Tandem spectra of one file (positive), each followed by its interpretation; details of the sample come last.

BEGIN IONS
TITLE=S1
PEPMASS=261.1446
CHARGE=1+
130.0499 16 C5H8NO3+
132.1019 100 C6H14NO2+
198.1124 25 C10H16NO3+ (CH5NO2 lost)
244.1179 29 C11H18NO5+ (NH3 lost)
261.1444 21 precursor
END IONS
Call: [M+H]+ of C11H20N2O5; a weak lead is gamma-Glutamylleucine, CC(C)CC(NC(=O)CCC(N)C(=O)O)C(=O)O or something close to it. Likely class: Carboxylic acids and derivatives. (p = 0.67). Observed at 1.1 min.
Candidates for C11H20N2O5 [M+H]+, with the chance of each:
- 0.67 gamma-Glutamylleucine, CC(C)CC(NC(=O)CCC(N)C(=O)O)C(=O)O
- 0.09 gamma-Glu-Ile, CCC(C)C(NC(=O)CCC(N)C(=O)O)C(=O)O
- 0.24 not listed

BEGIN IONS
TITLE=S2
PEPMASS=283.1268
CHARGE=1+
123.0804 3
152.0318 98 C5H7NNaO3+
154.0838 75 C6H13NNaO2+
155.0873 3
170.0425 13 C5H9NNaO4+
193.0583 3
238.1050 13 C10H17NNaO4+ (CH3NO lost)
247.1050 10
265.1158 50 C11H18N2NaO4+ (H2O lost)
266.0999 7 C11H17NNaO5+ (NH3 lost)
266.1194 4
283.1263 100 precursor
END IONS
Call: [M+Na]+ of C11H20N2O5; a weak lead is gamma-Glutamylleucine, CC(C)CC(NC(=O)CCC(N)C(=O)O)C(=O)O or something close to it. Likely class: Carboxylic acids and derivatives. (p = 0.54). Observed at 1.1 min.
Candidates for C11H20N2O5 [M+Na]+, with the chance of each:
- 0.15 gamma-Glutamylleucine, CC(C)CC(NC(=O)CCC(N)C(=O)O)C(=O)O
- 0.05 gamma-Glu-Ile, CCC(C)C(NC(=O)CCC(N)C(=O)O)C(=O)O
- 0.80 not listed

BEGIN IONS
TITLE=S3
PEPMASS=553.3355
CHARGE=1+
147.0764 11 C5H11N2O3+
183.1492 5 C10H19N2O+
211.1441 12 C11H19N2O2+
227.1026 4
244.1292 100 C10H18N3O4+
245.1327 6
310.2123 4 C16H28N3O3+
343.1976 4
553.3346 8 precursor
END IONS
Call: [M+H]+ of C26H44N6O7; a weak lead is CC(C)CC(N)C(=O)N1CCCC1C(=O)NC(C(=O)N1CCCC1C(=O)NC(CCC(N)=O)C(=O)O)C(C)C or something close to it. (p = 0.54). Observed at 2.2 min.
Candidates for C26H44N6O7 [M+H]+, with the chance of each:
- 0.54 CC(C)CC(N)C(=O)N1CCCC1C(=O)NC(C(=O)N1CCCC1C(=O)NC(CCC(N)=O)C(=O)O)C(C)C
- 0.07 CCC(C)C(N)C(=O)N1CCCC1C(=O)NC(C(=O)N1CCCC1C(=O)NC(CCC(N)=O)C(=O)O)C(C)C (in silico)
- 0.39 not listed

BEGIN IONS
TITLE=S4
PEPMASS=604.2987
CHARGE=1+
116.0706 29 C5H10NO2+
126.0550 3
136.0757 26 C8H10NO+
169.1335 34 C9H17N2O+
197.1284 38 C10H17N2O2+
201.1232 4 C9H17N2O3+
227.1026 67 C10H15N2O4+
228.1062 3
229.1185 13 C10H17N2O4+
233.1285 57 C13H17N2O2+
234.1315 3
245.1127 10 C10H17N2O5+
261.1234 77 C14H17N2O3+
262.1270 6
265.1187 3
293.1133 7 C14H17N2O5+
298.1762 4
312.9493 4
312.9650 3
313.0005 5
313.0432 7
326.1710 89 C15H24N3O5+
327.1734 8
342.1810 22 C19H24N3O3+
344.1819 3
360.1917 40 C19H26N3O4+
361.1948 6
390.1667 6 C19H24N3O6+
423.2237 4
441.2343 22 C20H33N4O7+
461.2394 32 C23H33N4O6+
462.2421 6
489.2345 100 C24H33N4O7+
490.2377 19
507.2457 4 C24H35N4O8+ (C5H7NO lost)
604.2983 26 precursor
END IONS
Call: Likely beta-casochemotide-1, CC(C)C(NC(=O)C1CCCN1C(=O)C(N)Cc1ccc(O)cc1)C(=O)NC(CCC(=O)O)C(=O)N1CCCC1C(=O)O or a close isomer (C29H41N5O9, [M+H]+). Likely class: Polypeptides. (p = 0.74). Observed at 2.3 min.
Candidates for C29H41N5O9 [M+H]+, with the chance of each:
- 0.74 beta-casochemotide-1, CC(C)C(NC(=O)C1CCCN1C(=O)C(N)Cc1ccc(O)cc1)C(=O)NC(CCC(=O)O)C(=O)N1CCCC1C(=O)O
- 0.26 not listed

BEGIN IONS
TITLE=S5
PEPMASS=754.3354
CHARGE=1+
127.0390 21 C6H7O3+
129.0546 7 C6H9O3+
145.0495 12 C6H9O4+
159.0653 18 C7H11O4+
177.0758 100 C7H13O5+
178.0788 3
END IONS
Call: C29H56NO21+; most likely C29H52O21 as [M+NH4]+. No structure assigned. Likely class: Organooxygen compounds. (p = 0.81). Observed at 2.4 min.
Candidates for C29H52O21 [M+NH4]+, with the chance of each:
- 0.43 COC1C(CO)OC(OCC2OC(OC3C(CO)OC(C)C(O)C3O)C(O)C(O)C2OC2OC(CO)C(OC)C(O)C2OCCO)C(O)C1O
- 0.10 CCOC1C(CO)OC(OC2C(COC3OC(CO)C(OC4OC(CO)C(OCC)C(O)C4O)C(O)C3O)OC(OC)C(O)C2O)C(O)C1O
- 0.05 COC1OC(CO)C(OC2OC(CO)C(OC3OC(CO)C(OC4OC(CO)C(O)C(OC)C4O)C(OC)C3O)C(OC)C2O)C(OC)C1O (in silico)
- 0.42 not listed

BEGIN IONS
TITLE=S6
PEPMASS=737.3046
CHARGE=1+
127.0390 26 C6H7O3+
129.0546 11 C6H9O3+
145.0496 17 C6H9O4+
159.0653 22 C7H11O4+
177.0758 100 C7H13O5+
178.0790 4
END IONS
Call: Ion formula probably C29H53O21+. (p = 0.77). Observed at 2.7 min.

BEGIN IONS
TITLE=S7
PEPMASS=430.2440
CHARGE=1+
115.0389 4
123.1168 16 C9H15+
159.0653 7 C7H11O4+
176.0917 5 C7H14NO4+
216.1231 100 C10H18NO4+
217.1265 7
242.1387 3
430.2436 28 precursor
END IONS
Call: [M+H]+ of C21H35NO8, probably COC(=O)CCC(=O)OCCN1C(C)(C)CC(OC(=O)CCC(=O)OC)CC1(C)C. Likely class: Carboxylic acids and derivatives. (p = 0.78). Observed at 3.0 min.
Candidates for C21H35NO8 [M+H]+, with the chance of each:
- 0.78 COC(=O)CCC(=O)OCCN1C(C)(C)CC(OC(=O)CCC(=O)OC)CC1(C)C
- 0.22 not listed

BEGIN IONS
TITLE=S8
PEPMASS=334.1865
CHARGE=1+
101.0598 66 C5H9O2+
109.0649 45 C7H9O+
109.1011 5 C8H13+
111.0442 25 C6H7O2+
111.0805 52 C7H11O+
113.0597 100 C6H9O2+
115.0755 52 C6H11O2+
121.0648 15 C8H9O+
123.0805 44 C8H11O+
125.0597 16 C7H9O2+
125.0961 5 C8H13O+
127.0753 12 C7H11O2+
131.0703 46 C6H11O3+
135.0801 6 C9H11O+
137.0961 26 C9H13O+
139.0754 16 C8H11O2+
141.0908 14 C8H13O2+
147.0804 7 C10H11O+
149.0597 44 C9H9O2+
153.0909 6 C9H13O2+
155.1066 10 C9H15O2+
165.0907 13 C10H13O2+
167.0701 7 C9H11O3+
169.0860 63 C9H13O3+
171.1019 16 C9H15O3+
179.1064 10 C11H15O2+
181.0856 5 C10H13O3+
183.1014 5 C10H15O3+
293.0998 6
293.1361 11
312.9449 6
312.9590 6
312.9737 7
312.9909 7
313.0079 7
313.0273 5
END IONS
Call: C15H28NO7+; most likely C15H24O7 as [M+NH4]+. No structure assigned. (p = 0.87). Observed at 4.4 min.

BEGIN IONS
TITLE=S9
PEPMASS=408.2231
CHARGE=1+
101.0598 89 C5H9O2+
103.0390 11 C4H7O3+
107.0854 6 C8H11+
109.0648 59 C7H9O+
109.1012 21 C8H13+
111.0442 24 C6H7O2+
111.0805 35 C7H11O+
113.0597 100 C6H9O2+
113.0961 7 C7H13O+
114.0675 6
115.0754 85 C6H11O2+
119.0854 6 C9H11+
121.1012 21 C9H13+
123.0805 50 C8H11O+
125.0597 27 C7H9O2+
127.0753 14 C7H11O2+
131.0703 53 C6H11O3+
137.0961 14 C9H13O+
139.0755 10 C8H11O2+
139.1117 10 C9H15O+
141.0909 20 C8H13O2+
145.0494 20 C6H9O4+
149.0597 7 C9H9O2+
153.0911 9 C9H13O2+
155.1066 15 C9H15O2+
157.0861 9 C8H13O3+
165.0914 10 C10H13O2+
167.1066 7 C10H15O2+
169.0861 32 C9H13O3+
171.1012 8 C9H15O3+
179.1066 10 C11H15O2+
313.0525 9
313.0679 11
313.0837 8
313.1161 6
313.1337 5
END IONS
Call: C18H34NO9+; most likely C18H30O9 as [M+NH4]+. No structure assigned. (p = 0.76). Observed at 4.6 min.

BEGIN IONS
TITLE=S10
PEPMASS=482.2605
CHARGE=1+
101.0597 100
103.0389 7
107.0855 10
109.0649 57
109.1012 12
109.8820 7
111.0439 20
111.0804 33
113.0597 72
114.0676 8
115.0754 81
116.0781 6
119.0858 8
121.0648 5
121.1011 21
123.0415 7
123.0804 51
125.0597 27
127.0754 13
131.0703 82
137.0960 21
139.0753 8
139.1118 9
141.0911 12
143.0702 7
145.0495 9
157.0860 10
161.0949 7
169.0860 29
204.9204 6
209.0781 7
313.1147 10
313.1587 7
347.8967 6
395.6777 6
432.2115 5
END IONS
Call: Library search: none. Ranked ion formulas (unconfirmed): C21H40NO11+, score 0.60. The first would be C21H36O11 as [M+NH4]+. If C21H40NO11+: main product ions: 313.1147 C11H21O10+, 169.0860 C9H13O3+, 157.0860 C8H13O3+, 145.0495 C6H9O4+, 143.0702 C7H11O3+, 141.0911 C8H13O2+, 139.1118 C9H15O+, 139.0753 C8H11O2+, 137.0960 C9H13O+, 131.0703 C6H11O3+, 127.0754 C7H11O2+, 125.0597 C7H9O2+, 123.0804 C8H11O+, 121.1011 C9H13+, 121.0648 C8H9O+, 119.0858 C9H11+, 115.0754 C6H11O2+, 113.0597 C6H9O2+, 111.0804 C7H11O+, 111.0439 C6H7O2+, 109.1012 C8H13+, 109.0649 C7H9O+, 107.0855 C8H11+, 103.0389 C4H7O3+, 101.0597 C5H9O2+. Observed at 4.9 min.

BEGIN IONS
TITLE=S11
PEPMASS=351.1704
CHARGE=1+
130.0652 4
146.0601 4 C9H8NO+
147.0805 21 C10H11O+
159.0918 30 C10H11N2+
187.0867 4 C11H11N2O+
188.0706 100 C11H10NO2+
189.0741 6
205.0972 44 C11H13N2O2+
305.1649 9 C20H21N2O+ (CH2O2 lost)
END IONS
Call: C21H23N2O3+; most likely C21H22N2O3 as [M+H]+. No structure assigned. Likely class: Carboxylic acids and derivatives. (p = 0.97). Observed at 5.5 min.
Candidates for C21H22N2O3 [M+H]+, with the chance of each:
- 0.30 3-(1H-indol-3-yl)-2-(4-phenylbutanoylamino)propanoic acid, O=C(CCCc1ccccc1)NC(Cc1c[nH]c2ccccc12)C(=O)O
- 0.70 not listed

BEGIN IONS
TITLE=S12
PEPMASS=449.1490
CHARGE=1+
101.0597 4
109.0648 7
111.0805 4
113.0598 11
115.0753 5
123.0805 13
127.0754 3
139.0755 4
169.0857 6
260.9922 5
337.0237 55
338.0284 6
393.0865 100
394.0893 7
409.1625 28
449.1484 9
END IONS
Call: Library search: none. Ranked ion formulas (unconfirmed): C28H21N2O4+, score 0.26. Neutral losses: C4H8 to 393.0865. Small ions: 123.0805 C8H11O+, 113.0598 C6H9O2+, 109.0648 C7H9O+. Observed at 5.8 min.

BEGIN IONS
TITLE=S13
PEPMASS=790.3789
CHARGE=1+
105.0700 100 C8H9+
106.0733 4
119.0492 3
121.0649 30 C8H9O+
129.0546 3
147.0653 9 C6H11O4+
267.1227 11 C14H19O5+
387.1804 15 C22H27O6+
END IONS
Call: C44H56NO12+; most likely C22H26O6 as [2M+NH4]+. No structure assigned. This ion alone may not settle the call. (p = 0.89). Observed at 5.9 min.

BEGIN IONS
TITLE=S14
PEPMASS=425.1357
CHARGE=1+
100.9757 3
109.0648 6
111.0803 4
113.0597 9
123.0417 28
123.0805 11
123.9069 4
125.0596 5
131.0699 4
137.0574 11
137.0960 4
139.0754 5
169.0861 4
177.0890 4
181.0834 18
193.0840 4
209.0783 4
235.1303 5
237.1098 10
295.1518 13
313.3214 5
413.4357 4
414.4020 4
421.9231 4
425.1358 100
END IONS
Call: Ion formula probably C22H26KO6+. This ion alone may not settle the call. Observed at 5.9 min.

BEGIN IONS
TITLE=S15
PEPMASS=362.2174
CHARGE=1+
100.0477 8
101.0598 73 C5H9O2+
106.0580 6
107.0855 7 C8H11+
109.0649 28 C7H9O+
109.1012 22 C8H13+
111.0442 8 C6H7O2+
111.0805 83 C7H11O+
113.0597 100 C6H9O2+
114.0673 8
115.0753 42 C6H11O2+
119.0855 7 C9H11+
121.1012 17 C9H13+
123.0804 84 C8H11O+
123.1167 13 C9H15+
124.0836 7
125.0598 10 C7H9O2+
125.0959 13 C8H13O+
131.0702 31 C6H11O3+
133.1010 7 C10H13+
135.1168 8 C10H15+
137.0960 19 C9H13O+
139.0751 13 C8H11O2+
139.1112 7 C9H15O+
141.0549 6 C7H9O3+
141.0908 24 C8H13O2+
153.0909 15 C9H13O2+
155.1065 6 C9H15O2+
157.0857 36 C8H13O3+
165.0908 6 C10H13O2+
169.0860 13 C9H13O3+
183.1013 7 C10H15O3+
259.8235 6
321.1308 10
321.1672 8
362.2162 8 precursor
END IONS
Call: C17H32NO7+; most likely C17H28O7 as [M+NH4]+. No structure assigned. (p = 0.76). Observed at 6.1 min.

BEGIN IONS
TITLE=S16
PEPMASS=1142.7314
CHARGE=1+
120.0809 3
122.0778 3
122.0823 4
124.9689 3
126.9703 4
386.3535 5 C25H44N3+
760.5807 4
1038.7181 9 C56H100N3O14+
1039.7314 3
1044.7113 5
1062.7200 25 C58H100N3O14+ (CH4O4 lost)
1080.7308 53 C58H102N3O15+ (CH2O3 lost)
1081.7323 12
1098.7408 85 C58H104N3O16+ (CO2 lost)
1099.7426 21
1106.7098 18 C59H100N3O16+ (2 H2O lost)
1107.7137 7
1124.7197 46 C59H102N3O17+ (H2O lost)
1125.7228 10
1142.7306 100 precursor
END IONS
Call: [M+H]+ of C59H103N3O18; a weak lead is Niphimycin, CNC(=N)NCCCC=CCCCC(C)CC(C)C1OC(=O)C(C)C(O)C=CC(C)C(O)CC(O)C(C)C(O)CCC(C)C(O)CC2(O)OC(CC(OC(=O)CC(=O)O)CC(O)CC(O)C(C)C(O)C=CC=CC1C)CC(O)C2O or something close to it. Likely class: Macrolides and analogues. (p = 0.52). Observed at 6.4 min.
Candidates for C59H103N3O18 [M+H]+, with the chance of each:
- 0.25 Niphimycin, CNC(=N)NCCCC=CCCCC(C)CC(C)C1OC(=O)C(C)C(O)C=CC(C)C(O)CC(O)C(C)C(O)CCC(C)C(O)CC2(O)OC(CC(OC(=O)CC(=O)O)CC(O)CC(O)C(C)C(O)C=CC=CC1C)CC(O)C2O
- 0.21 Scopafungin, CC(CCCC=CCCCN(C)C(=N)N)CC(C)C1OC(=O)C(C)C(O)C=CC(C)C(O)C(C)C(O)C(C)C(O)CCCC(O)CC2(O)OC(CC(OC(=O)CC(=O)O)CC(O)CC(O)C(C)C(O)C=CC=CC1C)CC(O)C2O
- 0.11 niphimycin C, CN=C(N)NCCCC=CCCCC(C)CC(C)C1OC(=O)C(C)C(O)C=CC(C)C(O)CC(O)C(C)C(O)CCC(C)C(O)CC2(O)OC(CC(O)CC(OC(=O)CC(=O)O)CC(O)C(C)C(O)C=CC=CC1C)CC(O)C2O
- 0.43 not listed

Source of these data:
Sample origin: Streptomyces sp.
Mass spectrometer: Q Exactive
Method: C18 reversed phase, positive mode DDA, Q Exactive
Medium: ISP-2 agar
Extract: methanol
Material: culture extract
Time: 14 days
Data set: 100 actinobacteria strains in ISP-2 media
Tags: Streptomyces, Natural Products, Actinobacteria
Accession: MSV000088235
